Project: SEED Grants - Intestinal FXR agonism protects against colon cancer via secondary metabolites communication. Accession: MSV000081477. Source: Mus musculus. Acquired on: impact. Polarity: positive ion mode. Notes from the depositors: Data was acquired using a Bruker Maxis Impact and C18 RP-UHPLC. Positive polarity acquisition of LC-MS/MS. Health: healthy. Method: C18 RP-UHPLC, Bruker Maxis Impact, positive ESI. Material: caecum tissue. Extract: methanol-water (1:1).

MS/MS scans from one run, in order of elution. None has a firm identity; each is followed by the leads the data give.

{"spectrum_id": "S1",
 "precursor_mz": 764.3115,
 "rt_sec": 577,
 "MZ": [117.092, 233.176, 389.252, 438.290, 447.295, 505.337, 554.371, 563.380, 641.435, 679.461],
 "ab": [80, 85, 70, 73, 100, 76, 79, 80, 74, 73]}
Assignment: Formula: undetermined. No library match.

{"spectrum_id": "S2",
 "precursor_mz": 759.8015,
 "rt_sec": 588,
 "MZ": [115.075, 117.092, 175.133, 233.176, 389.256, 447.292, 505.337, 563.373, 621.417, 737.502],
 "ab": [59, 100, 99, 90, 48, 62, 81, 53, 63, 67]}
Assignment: Fragments with one fitting formula: 117.092 C6H13O2+, 115.075 C6H11O2+. Formula: undetermined. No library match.

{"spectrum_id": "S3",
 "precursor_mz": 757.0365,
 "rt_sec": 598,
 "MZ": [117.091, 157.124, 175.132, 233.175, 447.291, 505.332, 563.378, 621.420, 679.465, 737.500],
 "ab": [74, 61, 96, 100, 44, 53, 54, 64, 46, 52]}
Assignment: Fragments with one fitting formula: 117.091 C6H13O2+. Formula: undetermined. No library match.

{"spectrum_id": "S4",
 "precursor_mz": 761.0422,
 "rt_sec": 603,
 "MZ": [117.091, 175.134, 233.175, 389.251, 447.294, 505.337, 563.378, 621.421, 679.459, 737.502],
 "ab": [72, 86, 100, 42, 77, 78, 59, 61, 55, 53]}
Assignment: Fragments with one fitting formula: 117.091 C6H13O2+. Formula: undetermined. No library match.

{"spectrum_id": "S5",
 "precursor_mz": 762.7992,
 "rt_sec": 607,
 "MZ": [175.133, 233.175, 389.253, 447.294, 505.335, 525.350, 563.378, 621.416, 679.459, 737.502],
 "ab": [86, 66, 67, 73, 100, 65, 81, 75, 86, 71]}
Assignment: Formula: undetermined. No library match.

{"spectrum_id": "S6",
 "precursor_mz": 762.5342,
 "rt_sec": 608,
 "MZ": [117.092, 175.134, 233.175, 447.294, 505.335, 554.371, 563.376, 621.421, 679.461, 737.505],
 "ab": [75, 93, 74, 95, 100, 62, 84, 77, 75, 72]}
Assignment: Fragments with one fitting formula: 117.092 C6H13O2+. Formula: undetermined. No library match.

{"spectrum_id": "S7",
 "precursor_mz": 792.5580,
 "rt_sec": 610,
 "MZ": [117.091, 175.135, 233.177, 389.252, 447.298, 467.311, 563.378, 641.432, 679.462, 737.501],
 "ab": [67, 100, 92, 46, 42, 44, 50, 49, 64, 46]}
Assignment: Fragments with one fitting formula: 117.091 C6H13O2+. Formula: undetermined. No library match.

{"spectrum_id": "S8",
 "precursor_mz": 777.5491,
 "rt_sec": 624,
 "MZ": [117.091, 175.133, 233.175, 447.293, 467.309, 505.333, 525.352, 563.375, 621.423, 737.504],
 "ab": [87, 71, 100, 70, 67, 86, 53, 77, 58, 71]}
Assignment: Fragments with one fitting formula: 117.091 C6H13O2+. Formula: undetermined. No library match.
